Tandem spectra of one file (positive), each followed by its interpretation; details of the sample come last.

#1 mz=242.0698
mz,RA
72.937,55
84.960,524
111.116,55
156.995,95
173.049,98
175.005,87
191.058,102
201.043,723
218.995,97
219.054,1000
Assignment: Likely calcium adduct ion: CaC9H16NO4+. Estimated probability 0.66. RT 43 s.

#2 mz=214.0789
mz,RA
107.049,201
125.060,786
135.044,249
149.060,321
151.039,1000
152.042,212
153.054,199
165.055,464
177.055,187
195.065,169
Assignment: Unknown. RT 48 s.

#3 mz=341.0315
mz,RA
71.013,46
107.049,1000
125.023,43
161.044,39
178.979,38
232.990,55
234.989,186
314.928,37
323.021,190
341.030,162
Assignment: Losses from the precursor: H2O to 323.021. Low-mass fragments fit 107.049 C7H7O+. Tentative formulas, best first: C16H10N2O5P+ 0.12. RT 49 s.

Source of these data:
MS platform: Q Exactive
Preparation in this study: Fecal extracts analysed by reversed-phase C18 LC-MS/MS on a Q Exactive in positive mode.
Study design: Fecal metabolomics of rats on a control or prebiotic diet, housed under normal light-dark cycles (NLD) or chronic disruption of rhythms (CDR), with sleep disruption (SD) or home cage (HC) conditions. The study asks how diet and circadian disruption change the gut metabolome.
Run type: medium control
Title: ONR Primary - Rat - fecal
